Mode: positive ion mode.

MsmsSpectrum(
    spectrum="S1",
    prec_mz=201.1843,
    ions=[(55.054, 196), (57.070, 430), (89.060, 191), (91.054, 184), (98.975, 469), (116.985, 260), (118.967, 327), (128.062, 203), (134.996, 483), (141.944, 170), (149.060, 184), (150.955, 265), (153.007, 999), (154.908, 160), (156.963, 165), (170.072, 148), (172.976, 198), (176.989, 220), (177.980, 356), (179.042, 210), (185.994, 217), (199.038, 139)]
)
Tentative composition C12H25O2+. Much of the strong signal is not assigned to this ion. tR 458 s.

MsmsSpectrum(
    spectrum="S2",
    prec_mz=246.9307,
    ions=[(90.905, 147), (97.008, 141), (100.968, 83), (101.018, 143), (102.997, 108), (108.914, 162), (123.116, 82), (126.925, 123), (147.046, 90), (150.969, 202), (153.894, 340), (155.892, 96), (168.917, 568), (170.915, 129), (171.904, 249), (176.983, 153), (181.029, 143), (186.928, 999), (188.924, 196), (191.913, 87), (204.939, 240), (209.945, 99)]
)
Likely inorganic or metal-containing ion. tR 458 s.

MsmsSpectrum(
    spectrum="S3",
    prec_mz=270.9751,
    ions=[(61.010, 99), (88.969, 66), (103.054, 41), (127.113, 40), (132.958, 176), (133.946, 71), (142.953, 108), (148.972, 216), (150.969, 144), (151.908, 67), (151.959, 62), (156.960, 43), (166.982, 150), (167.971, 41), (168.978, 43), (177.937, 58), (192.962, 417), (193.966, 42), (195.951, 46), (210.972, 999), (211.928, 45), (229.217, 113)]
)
Likely inorganic or metal-containing ion. tR 457 s.

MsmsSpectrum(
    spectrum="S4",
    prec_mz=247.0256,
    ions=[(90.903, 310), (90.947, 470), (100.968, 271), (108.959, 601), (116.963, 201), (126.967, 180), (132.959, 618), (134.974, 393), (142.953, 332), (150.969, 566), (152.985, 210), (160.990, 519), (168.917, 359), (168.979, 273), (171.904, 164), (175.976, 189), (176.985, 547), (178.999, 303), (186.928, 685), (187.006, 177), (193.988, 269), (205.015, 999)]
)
Likely inorganic or metal-containing ion. tR 464 s.

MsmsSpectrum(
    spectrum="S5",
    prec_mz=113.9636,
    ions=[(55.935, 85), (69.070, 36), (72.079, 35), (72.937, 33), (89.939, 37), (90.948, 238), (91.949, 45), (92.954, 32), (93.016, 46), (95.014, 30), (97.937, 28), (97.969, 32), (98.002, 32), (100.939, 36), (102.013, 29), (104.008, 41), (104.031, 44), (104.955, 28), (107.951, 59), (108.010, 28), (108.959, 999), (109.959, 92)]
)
Likely inorganic or metal-containing ion. tR 461 s.

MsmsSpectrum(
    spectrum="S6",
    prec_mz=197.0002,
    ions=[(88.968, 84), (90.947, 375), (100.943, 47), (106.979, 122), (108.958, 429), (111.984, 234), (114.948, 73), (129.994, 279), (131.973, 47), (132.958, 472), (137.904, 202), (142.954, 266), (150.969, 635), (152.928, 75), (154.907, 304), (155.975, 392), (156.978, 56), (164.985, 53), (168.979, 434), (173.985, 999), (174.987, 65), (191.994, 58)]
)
Likely inorganic or metal-containing ion. tR 463 s.

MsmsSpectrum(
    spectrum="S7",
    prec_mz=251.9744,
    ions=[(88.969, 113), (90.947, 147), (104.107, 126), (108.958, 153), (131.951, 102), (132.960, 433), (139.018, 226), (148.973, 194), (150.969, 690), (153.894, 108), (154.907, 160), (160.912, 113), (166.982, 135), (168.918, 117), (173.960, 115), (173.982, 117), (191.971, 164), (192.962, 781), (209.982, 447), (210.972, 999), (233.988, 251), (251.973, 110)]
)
Likely inorganic or metal-containing ion. tR 458 s.

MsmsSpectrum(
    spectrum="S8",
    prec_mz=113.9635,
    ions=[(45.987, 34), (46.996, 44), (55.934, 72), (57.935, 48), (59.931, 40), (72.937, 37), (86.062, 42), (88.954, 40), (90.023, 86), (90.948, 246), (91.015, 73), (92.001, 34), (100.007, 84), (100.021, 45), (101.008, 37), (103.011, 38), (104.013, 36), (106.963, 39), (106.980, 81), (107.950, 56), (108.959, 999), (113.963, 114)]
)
Likely inorganic or metal-containing ion. tR 459 s.

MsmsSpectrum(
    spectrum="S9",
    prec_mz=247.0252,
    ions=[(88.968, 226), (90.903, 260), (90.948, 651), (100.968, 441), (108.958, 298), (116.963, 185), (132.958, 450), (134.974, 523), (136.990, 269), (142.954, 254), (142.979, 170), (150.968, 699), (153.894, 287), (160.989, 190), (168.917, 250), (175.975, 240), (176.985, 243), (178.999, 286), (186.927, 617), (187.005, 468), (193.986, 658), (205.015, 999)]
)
Likely inorganic or metal-containing ion. tR 463 s.

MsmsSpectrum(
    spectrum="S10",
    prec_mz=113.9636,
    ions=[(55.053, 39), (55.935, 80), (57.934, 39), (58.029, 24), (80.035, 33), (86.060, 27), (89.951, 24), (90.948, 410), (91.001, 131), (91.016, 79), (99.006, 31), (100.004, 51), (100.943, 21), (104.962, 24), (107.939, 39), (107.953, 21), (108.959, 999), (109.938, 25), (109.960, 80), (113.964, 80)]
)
Likely inorganic or metal-containing ion. tR 460 s.

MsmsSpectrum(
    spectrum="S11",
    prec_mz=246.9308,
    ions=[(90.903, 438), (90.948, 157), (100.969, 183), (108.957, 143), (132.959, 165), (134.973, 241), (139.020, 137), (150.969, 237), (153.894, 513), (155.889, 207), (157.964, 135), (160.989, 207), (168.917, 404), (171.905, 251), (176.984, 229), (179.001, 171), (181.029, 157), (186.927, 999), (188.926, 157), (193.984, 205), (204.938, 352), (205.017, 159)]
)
Likely inorganic or metal-containing ion. tR 459 s.

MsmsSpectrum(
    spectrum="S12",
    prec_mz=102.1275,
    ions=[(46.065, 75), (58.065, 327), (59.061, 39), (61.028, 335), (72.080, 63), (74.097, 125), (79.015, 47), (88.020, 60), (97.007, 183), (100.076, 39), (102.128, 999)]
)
Ion C6H16N+, likely [M+H]+ of C6H15N; structure open. tR 460 s.

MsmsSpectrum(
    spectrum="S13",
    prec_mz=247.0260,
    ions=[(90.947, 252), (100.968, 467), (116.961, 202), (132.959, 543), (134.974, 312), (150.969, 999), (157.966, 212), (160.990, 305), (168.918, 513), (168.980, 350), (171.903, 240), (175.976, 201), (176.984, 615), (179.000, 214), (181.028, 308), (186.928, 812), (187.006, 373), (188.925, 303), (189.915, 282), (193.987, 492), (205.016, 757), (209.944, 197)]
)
Likely inorganic or metal-containing ion. tR 462 s.

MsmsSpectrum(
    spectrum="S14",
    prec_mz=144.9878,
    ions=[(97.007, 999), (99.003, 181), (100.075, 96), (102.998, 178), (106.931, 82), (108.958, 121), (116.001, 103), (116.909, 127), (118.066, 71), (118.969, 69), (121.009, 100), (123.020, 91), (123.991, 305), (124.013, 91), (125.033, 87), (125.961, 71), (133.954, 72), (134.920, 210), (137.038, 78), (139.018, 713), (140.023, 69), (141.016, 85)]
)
Formula: undetermined. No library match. tR 458 s.

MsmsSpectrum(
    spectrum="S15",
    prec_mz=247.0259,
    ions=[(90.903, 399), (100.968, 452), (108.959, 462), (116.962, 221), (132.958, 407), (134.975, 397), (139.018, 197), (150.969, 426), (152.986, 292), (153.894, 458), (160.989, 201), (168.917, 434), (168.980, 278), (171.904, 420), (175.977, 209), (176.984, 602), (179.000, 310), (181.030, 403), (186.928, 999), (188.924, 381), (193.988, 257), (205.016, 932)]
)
Likely inorganic or metal-containing ion. tR 461 s.

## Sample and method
Sample origin: Stereospermum acuminatissimum
Study design: Dereplication of iridoid-type compounds in an extract of Stereospermum acuminatissimum using GNPS molecular networking.
Title: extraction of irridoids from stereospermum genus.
